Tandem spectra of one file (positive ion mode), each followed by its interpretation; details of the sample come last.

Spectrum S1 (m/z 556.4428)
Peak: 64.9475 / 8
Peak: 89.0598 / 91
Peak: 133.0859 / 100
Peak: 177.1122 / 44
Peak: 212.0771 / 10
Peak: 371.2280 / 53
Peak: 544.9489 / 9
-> Likely Octaethylene glycol monododecyl ether, CCCCCCCCCCCCOCCOCCOCCOCCOCCOCCOCCOCCO or a close isomer (C28H58O9, [M+NH4]+). Class: Organooxygen compounds. Confidence 0.75.
Assigned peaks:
- m/z 371.2280 C16H35O9+ (loss of C12H27N)
- m/z 212.0771 C6H14NO7+
- m/z 177.1122 C8H17O4+
- m/z 133.0859 C6H13O3+
- m/z 89.0598 C4H9O2+
Chance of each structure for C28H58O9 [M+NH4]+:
- 0.75 Octaethylene glycol monododecyl ether, CCCCCCCCCCCCOCCOCCOCCOCCOCCOCCOCCOCCO
- 0.25 other

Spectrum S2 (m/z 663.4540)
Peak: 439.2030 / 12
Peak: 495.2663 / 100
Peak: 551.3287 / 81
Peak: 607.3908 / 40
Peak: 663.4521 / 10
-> Likely Tris(2,4-di-tert-butylphenyl)phosphate, CC(C)(C)c1ccc(OP(=O)(Oc2ccc(C(C)(C)C)cc2C(C)(C)C)Oc2ccc(C(C)(C)C)cc2C(C)(C)C)c(C(C)(C)C)c1 (C42H63O4P, [M+H]+). Confidence 0.80.
Assigned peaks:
- m/z 663.4521 C42H64O4P+ precursor
- m/z 607.3908 C38H56O4P+ (loss of C4H8)
- m/z 551.3287 C34H48O4P+ (loss of C8H16)
- m/z 495.2663 C30H40O4P+ (loss of C12H24)
- m/z 439.2030 C26H32O4P+
Chance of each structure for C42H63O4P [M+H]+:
- 0.80 Tris(2,4-di-tert-butylphenyl)phosphate, CC(C)(C)c1ccc(OP(=O)(Oc2ccc(C(C)(C)C)cc2C(C)(C)C)Oc2ccc(C(C)(C)C)cc2C(C)(C)C)c(C(C)(C)C)c1
- 0.04 tris(3,5-ditert-butylphenyl) phosphate, CC(C)(C)c1cc(OP(=O)(Oc2cc(C(C)(C)C)cc(C(C)(C)C)c2)Oc2cc(C(C)(C)C)cc(C(C)(C)C)c2)cc(C(C)(C)C)c1
- 0.16 other

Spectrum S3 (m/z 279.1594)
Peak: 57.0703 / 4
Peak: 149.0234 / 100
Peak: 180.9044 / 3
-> Likely formula C16H22O4 ([M+H]+, ion C16H23O4+). Class: Benzene and substituted derivatives. Confidence 0.77.
Assigned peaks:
- m/z 149.0234 C8H5O3+ (loss of C8H18O)
- m/z 57.0703 C4H9+
Chance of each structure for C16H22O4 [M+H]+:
- 0.47 Dibutyl phthalate, CCCCOC(=O)c1ccccc1C(=O)OCCCC
- 0.11 Octyl hydrogen phthalate, CCCCCCCCOC(=O)c1ccccc1C(=O)O
- 0.06 Diisobutyl phthalate, CC(C)COC(=O)c1ccccc1C(=O)OCC(C)C
- 0.06 Butyl isobutyl phthalate, CCCCOC(=O)c1ccccc1C(=O)OCC(C)C
- 0.30 other

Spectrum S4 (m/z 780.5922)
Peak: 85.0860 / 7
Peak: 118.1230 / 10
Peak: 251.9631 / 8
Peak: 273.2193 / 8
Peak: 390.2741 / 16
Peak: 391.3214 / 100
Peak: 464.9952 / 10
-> The ion is C45H83NO7P+. A better scan would help confirm this. Confidence 0.95.
Assigned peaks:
- m/z 391.3214 C25H43O3+
- m/z 118.1230 C6H16NO+

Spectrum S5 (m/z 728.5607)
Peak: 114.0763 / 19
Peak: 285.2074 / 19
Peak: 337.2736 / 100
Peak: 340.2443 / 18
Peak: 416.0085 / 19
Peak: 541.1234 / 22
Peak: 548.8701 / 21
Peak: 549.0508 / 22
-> Ion formula probably C41H79NO7P+.

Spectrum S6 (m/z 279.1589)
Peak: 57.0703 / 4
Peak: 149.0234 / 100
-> [M+H]+ of C16H22O4; best candidate, uncertain: MEHP, CCCCC(CC)COC(=O)c1ccccc1C(=O)O. Confidence 0.66.
Assigned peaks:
- m/z 149.0234 C8H5O3+ (loss of C8H18O)
Chance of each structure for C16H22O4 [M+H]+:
- 0.66 MEHP, CCCCC(CC)COC(=O)c1ccccc1C(=O)O
- 0.04 Octyl hydrogen phthalate, CCCCCCCCOC(=O)c1ccccc1C(=O)O
- 0.30 other

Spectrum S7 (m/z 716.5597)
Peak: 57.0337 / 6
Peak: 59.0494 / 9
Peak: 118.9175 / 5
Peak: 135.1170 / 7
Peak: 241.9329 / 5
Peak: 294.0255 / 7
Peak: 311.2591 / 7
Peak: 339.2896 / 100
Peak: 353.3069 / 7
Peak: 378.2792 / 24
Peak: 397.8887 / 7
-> Likely formula C40H78NO7P ([M+H]+, ion C40H79NO7P+). A better scan would help confirm this. Confidence 0.79.
Assigned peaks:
- m/z 378.2792 C26H36NO+
- m/z 339.2896 C21H39O3+
- m/z 311.2591 C19H35O3+
- m/z 135.1170 C10H15+
- m/z 59.0494 C3H7O+
- m/z 57.0337 C3H5O+

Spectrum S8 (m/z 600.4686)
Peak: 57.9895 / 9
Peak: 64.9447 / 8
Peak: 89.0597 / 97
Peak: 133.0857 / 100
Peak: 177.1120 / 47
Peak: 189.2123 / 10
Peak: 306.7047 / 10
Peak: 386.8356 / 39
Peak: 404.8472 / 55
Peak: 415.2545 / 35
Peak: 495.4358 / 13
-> Likely Polidocanol, CCCCCCCCCCCCOCCOCCOCCOCCOCCOCCOCCOCCOCCO or a close isomer (C30H62O10, [M+NH4]+). Confidence 0.87.
Assigned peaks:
- m/z 415.2545 C18H39O10+ (loss of C12H27N)
- m/z 177.1120 C8H17O4+
- m/z 133.0857 C6H13O3+
- m/z 89.0597 C4H9O2+
Chance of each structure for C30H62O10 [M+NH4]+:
- 0.87 Polidocanol, CCCCCCCCCCCCOCCOCCOCCOCCOCCOCCOCCOCCOCCO
- 0.13 other

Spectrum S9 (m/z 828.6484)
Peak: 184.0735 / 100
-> Ion formula probably C47H91NO8P+. Confidence 0.88.
Assigned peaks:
- m/z 184.0735 C5H15NO4P+

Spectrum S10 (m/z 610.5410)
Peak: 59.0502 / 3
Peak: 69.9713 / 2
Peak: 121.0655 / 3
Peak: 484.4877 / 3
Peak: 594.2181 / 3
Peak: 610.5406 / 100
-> Ion formula probably C37H72NO5+.

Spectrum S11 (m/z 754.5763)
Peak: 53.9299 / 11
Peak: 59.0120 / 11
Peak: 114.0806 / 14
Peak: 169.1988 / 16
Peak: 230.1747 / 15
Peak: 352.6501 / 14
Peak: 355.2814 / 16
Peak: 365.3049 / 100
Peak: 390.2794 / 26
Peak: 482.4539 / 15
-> Ion formula probably C43H81NO7P+. Class: Glycerophospholipids. Confidence 0.87.
Assigned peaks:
- m/z 390.2794 C27H36NO+
- m/z 365.3049 C23H41O3+
- m/z 230.1747 C12H24NO3+
- m/z 59.0120 C2H3O2+

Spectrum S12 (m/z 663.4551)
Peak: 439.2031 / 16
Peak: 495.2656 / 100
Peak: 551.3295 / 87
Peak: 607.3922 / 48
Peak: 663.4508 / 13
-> Likely Tris(2,4-di-tert-butylphenyl)phosphate, CC(C)(C)c1ccc(OP(=O)(Oc2ccc(C(C)(C)C)cc2C(C)(C)C)Oc2ccc(C(C)(C)C)cc2C(C)(C)C)c(C(C)(C)C)c1 (C42H63O4P, [M+H]+). Confidence 0.80.
Assigned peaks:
- m/z 663.4508 C42H64O4P+ precursor
- m/z 607.3922 C38H56O4P+ (loss of C4H8)
- m/z 551.3295 C34H48O4P+ (loss of C8H16)
- m/z 495.2656 C30H40O4P+ (loss of C12H24)
- m/z 439.2031 C26H32O4P+
Chance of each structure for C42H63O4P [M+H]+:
- 0.80 Tris(2,4-di-tert-butylphenyl)phosphate, CC(C)(C)c1ccc(OP(=O)(Oc2ccc(C(C)(C)C)cc2C(C)(C)C)Oc2ccc(C(C)(C)C)cc2C(C)(C)C)c(C(C)(C)C)c1
- 0.04 tris(3,5-ditert-butylphenyl) phosphate, CC(C)(C)c1cc(OP(=O)(Oc2cc(C(C)(C)C)cc(C(C)(C)C)c2)Oc2cc(C(C)(C)C)cc(C(C)(C)C)c2)cc(C(C)(C)C)c1
- 0.16 other

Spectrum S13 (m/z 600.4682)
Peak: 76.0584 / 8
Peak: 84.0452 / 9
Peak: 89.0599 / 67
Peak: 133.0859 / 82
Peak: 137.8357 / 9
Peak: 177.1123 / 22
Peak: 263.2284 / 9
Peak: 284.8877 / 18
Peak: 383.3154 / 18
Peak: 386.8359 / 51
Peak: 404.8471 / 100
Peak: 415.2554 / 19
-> Likely Polidocanol, CCCCCCCCCCCCOCCOCCOCCOCCOCCOCCOCCOCCOCCO or a close isomer (C30H62O10, [M+NH4]+). Confidence 0.87.
Assigned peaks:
- m/z 415.2554 C18H39O10+ (loss of C12H27N)
- m/z 177.1123 C8H17O4+
- m/z 133.0859 C6H13O3+
- m/z 89.0599 C4H9O2+
Chance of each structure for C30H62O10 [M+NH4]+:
- 0.87 Polidocanol, CCCCCCCCCCCCOCCOCCOCCOCCOCCOCCOCCOCCOCCO
- 0.13 other

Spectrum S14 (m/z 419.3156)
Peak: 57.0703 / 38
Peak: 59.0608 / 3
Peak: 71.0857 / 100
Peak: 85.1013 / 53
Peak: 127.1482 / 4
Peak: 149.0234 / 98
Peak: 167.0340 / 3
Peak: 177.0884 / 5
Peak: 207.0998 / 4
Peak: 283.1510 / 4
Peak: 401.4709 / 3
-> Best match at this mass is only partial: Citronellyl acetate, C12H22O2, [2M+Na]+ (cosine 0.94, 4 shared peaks). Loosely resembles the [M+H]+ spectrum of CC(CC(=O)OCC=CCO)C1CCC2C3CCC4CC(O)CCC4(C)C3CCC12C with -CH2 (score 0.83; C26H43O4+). Ranked ion formulas (unconfirmed): C26H43O4+ (score 0.87, explains 72%). Under C26H43O4+: peaks explained: 149.0234 C8H5O3+, 85.1013 C6H13+, 71.0857 C5H11+, 57.0703 C4H9+.

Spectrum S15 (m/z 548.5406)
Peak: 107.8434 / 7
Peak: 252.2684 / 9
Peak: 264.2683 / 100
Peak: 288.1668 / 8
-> Probably Cer 36:1;O2, C36H71NO3, as [M+H-H2O]+. Confidence 0.80.
Assigned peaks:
- m/z 264.2683 C18H34N+
- m/z 252.2684 C17H34N+

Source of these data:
Organism or sample type: Homo sapiens
Acquired on: Thermo Q Exactive Orbitrap
Study design: Lipidomics of prostate cancer 22Rv1 cells comparing control with two CRISPR knockouts of THEM6, a gene linked to treatment resistance and lipid homeostasis. Each cell line was extracted in three biological replicates with three technical injections each.
Run details: genotype: wild type control; extract: butanol-methanol 1:1; strain: 22Rv1; material: prostate cancer cells; condition: 22rv1_CTL
Project: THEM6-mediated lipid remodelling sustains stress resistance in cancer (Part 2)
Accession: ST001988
